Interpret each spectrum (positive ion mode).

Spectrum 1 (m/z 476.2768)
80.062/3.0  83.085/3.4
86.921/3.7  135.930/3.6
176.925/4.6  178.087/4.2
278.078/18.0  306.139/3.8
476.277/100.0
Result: Best ion formula, uncertain: C28H39NNaO4+. Eluted at 440 s.
Ranked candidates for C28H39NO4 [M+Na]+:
- sambutoxin, CCC(C)CC(C)C=C(C)C1OC(c2c(O)c(-c3ccc(O)cc3)cn(C)c2=O)CCC1C: 43%
- none of these: 57%
Fragment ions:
- 83.085 C6H11+
- 178.087 C10H12NO2+
- 278.078 C15H13NNaO3+
- 476.277 precursor

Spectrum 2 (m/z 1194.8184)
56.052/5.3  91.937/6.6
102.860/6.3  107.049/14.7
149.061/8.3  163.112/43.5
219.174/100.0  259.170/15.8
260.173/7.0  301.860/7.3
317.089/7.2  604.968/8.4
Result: [M+NH4]+ of C73H108O12, probably Antioxidant 1010, CC(C)(C)c1cc(CCC(=O)OCC(COC(=O)CCc2cc(C(C)(C)C)c(O)c(C(C)(C)C)c2)(COC(=O)CCc2cc(C(C)(C)C)c(O)c(C(C)(C)C)c2)COC(=O)CCc2cc(C(C)(C)C)c(O)c(C(C)(C)C)c2)cc(C(C)(C)C)c1O. Eluted at 602 s.
Ranked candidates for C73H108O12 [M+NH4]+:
- Antioxidant 1010, CC(C)(C)c1cc(CCC(=O)OCC(COC(=O)CCc2cc(C(C)(C)C)c(O)c(C(C)(C)C)c2)(COC(=O)CCc2cc(C(C)(C)C)c(O)c(C(C)(C)C)c2)COC(=O)CCc2cc(C(C)(C)C)c(O)c(C(C)(C)C)c2)cc(C(C)(C)C)c1O: 88%
- none of these: 12%
Fragment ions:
- 107.049 C7H7O+ hydroxybenzyl
- 163.112 C11H15O+
- 219.174 C15H23O+ (*Cc1cc(C(C)(C)C)c(O)c(C(C)(C)C)c1)
- 259.170 C17H23O2+

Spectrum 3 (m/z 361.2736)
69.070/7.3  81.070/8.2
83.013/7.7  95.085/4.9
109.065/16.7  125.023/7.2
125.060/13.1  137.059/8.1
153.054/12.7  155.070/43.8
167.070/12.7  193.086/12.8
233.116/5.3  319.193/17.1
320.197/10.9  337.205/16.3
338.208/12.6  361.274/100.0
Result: Best ion formula, uncertain: C23H37O3+. Eluted at 475 s.
Ranked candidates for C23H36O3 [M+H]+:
- COc1cc(OC)cc(OCC2C(C)CCC3C(C)(C)CCCC23C)c1: 14%
- COc1ccc(O)c(O)c1CCC1C(C)CCC2C(C)(C)CCCC12C: 12%
- COc1ccc(OC2CC3(C)CCCC(C)(C)C3CCC2C)cc1OC: 7%
- none of these: 67%
Fragment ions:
- 69.070 C5H9+
- 81.070 C6H9+
- 83.013 C4H3O2+
- 95.085 C7H11+
- 109.065 C7H9O+
- 125.023 C6H5O3+
- 125.060 C7H9O2+
- 137.059 C8H9O2+
- 153.054 C8H9O3+
- 155.070 C8H11O3+
- 167.070 C9H11O3+
- 193.086 C11H13O3+
- 233.116 C14H17O3+
- 361.274 precursor

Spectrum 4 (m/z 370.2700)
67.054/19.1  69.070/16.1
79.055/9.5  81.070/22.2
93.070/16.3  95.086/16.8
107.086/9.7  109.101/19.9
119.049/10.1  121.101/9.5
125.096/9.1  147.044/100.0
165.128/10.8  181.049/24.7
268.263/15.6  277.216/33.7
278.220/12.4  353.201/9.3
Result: Fragments with one fitting formula: 165.128 C11H17O+, 125.096 C8H13O+, 121.101 C9H13+, 109.101 C8H13+, 107.086 C8H11+, 95.086 C7H11+, 93.070 C7H9+, 81.070 C6H9+, 79.055 C6H7+, 69.070 C5H9+, 67.054 C5H7+. Eluted at 333 s.

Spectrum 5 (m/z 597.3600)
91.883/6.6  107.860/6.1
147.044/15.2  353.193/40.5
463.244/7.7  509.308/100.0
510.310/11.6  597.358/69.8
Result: Best ion formula, uncertain: C30H54NaO10+. A better scan would help confirm this. Eluted at 318 s.
Fragment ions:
- 147.044 C9H7O2+
- 353.193 C17H30NaO6+
- 509.308 C26H46NaO8+ (loss of C4H8O2)
- 597.358 precursor

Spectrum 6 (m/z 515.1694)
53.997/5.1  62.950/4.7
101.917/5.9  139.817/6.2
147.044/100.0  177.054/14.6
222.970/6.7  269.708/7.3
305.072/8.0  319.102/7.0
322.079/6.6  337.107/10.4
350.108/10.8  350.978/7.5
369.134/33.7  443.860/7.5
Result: Formula candidates: C22H31N2O10S+ 0.37. Eluted at 318 s.

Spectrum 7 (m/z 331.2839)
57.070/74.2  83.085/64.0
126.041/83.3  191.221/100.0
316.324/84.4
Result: Best ion formula, uncertain: C19H39O4+. Eluted at 468 s.

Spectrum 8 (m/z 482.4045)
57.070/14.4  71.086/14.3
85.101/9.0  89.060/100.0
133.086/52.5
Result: Tentatively CCCCCCCCCCCCCOCCOCCOCCOCCOCCOCCO or a related isomer (C25H52O7, [M+NH4]+). Class: Organooxygen compounds. Eluted at 451 s.
Ranked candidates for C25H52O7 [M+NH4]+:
- CCCCCCCCCCCCCOCCOCCOCCOCCOCCOCCO: 50%
- CC(C)CCCCCCCCCCOCCOCCOCCOCCOCCOCCO: 4%
- none of these: 46%
Fragment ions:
- 57.070 C4H9+
- 71.086 C5H11+
- 85.101 C6H13+

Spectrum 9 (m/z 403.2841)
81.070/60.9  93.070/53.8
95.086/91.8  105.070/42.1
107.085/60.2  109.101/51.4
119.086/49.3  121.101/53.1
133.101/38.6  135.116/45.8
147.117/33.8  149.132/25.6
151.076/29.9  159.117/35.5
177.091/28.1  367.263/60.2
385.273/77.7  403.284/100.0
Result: Tentatively terpestacin, CC1=CCC2(C)C(=O)C(O)=C(C(C)CO)C2CC=C(C)C(O)CCC(C)=CCC1 (C25H38O4, [M+H]+). Eluted at 323 s.
Ranked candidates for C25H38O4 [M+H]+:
- terpestacin, CC1=CCC2(C)C(=O)C(O)=C(C(C)CO)C2CC=C(C)C(O)CCC(C)=CCC1: 51%
- none of these: 49%
Fragment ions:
- 81.070 C6H9+
- 93.070 C7H9+
- 95.086 C7H11+
- 105.070 C8H9+
- 107.085 C8H11+
- 109.101 C8H13+
- 119.086 C9H11+
- 121.101 C9H13+
- 133.101 C10H13+
- 135.116 C10H15+
- 147.117 C11H15+
- 149.132 C11H17+
- 151.076 C9H11O2+
- 159.117 C12H15+
- 177.091 C11H13O2+
- 367.263 C25H35O2+ (loss of 2 H2O)
- 385.273 C25H37O3+ (loss of H2O)
- 403.284 precursor

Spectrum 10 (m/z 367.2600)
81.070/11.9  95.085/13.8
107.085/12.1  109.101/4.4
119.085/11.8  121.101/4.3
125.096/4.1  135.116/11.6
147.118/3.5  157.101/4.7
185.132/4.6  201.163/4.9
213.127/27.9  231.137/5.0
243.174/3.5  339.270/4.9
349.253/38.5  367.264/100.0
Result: Fragments with one fitting formula: 157.101 C12H13+, 135.116 C10H15+, 125.096 C8H13O+, 121.101 C9H13+, 119.085 C9H11+, 109.101 C8H13+, 107.085 C8H11+, 95.085 C7H11+, 81.070 C6H9+. Eluted at 365 s.

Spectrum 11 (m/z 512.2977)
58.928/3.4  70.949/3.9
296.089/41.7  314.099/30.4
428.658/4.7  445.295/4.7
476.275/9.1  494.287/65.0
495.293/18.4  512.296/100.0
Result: [M+Na]+ of C28H43NO6, probably Oxysporidinone, CCC(C)CC(C)C=C(C)C1OC(c2c(O)c(C3(O)CCC(=O)CC3O)cn(C)c2=O)CCC1C. Class: Prenol lipids. Eluted at 386 s.
Ranked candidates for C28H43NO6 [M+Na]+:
- Oxysporidinone, CCC(C)CC(C)C=C(C)C1OC(c2c(O)c(C3(O)CCC(=O)CC3O)cn(C)c2=O)CCC1C: 75%
- none of these: 25%
Fragment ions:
- 296.089 C15H15NNaO4+
- 314.099 C15H17NNaO5+
- 445.295 C27H41O5+ (loss of CH2NNaO)
- 494.287 C28H41NNaO5+ (loss of H2O)
- 512.296 precursor

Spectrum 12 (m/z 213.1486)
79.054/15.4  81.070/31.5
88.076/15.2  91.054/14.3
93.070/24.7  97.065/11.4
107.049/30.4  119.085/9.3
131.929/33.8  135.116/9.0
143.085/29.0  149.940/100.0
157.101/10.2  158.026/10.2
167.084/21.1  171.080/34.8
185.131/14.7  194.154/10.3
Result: Ion formula C12H21O3+; adduct and structure open. A better scan would help confirm this. Eluted at 344 s.

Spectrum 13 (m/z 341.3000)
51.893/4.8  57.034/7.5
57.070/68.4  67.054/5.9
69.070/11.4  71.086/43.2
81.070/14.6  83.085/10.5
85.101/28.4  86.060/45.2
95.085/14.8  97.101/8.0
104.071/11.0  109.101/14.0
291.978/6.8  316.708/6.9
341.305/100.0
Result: Fragments with one fitting formula: 109.101 C8H13+, 104.071 C4H10NO2+, 97.101 C7H13+, 95.085 C7H11+, 86.060 C4H8NO+, 85.101 C6H13+, 83.085 C6H11+, 81.070 C6H9+, 71.086 C5H11+, 69.070 C5H9+, 67.054 C5H7+, 57.070 C4H9+, 57.034 C3H5O+. Eluted at 443 s.

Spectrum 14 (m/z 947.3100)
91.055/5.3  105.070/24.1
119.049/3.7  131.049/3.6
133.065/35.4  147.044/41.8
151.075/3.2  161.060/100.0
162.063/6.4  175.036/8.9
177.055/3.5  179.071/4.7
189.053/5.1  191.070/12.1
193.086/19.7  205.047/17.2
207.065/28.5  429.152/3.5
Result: Fragments with one fitting formula: 105.070 C8H9+, 91.055 C7H7+. Eluted at 325 s.

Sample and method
Source given for the study: C57BL/6N
Acquired on: Q Exactive
Latitude and longitude as deposited: 42.06 N, 87.67 W
Extract: methanol-water (1:1)
Time: post stress
Material: rodent bedding
Method: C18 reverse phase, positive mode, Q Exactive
Dataset: ONR Primary - Stool
Keywords: sleep, GNPS, ONR, Stool, Metabolomics
Accession: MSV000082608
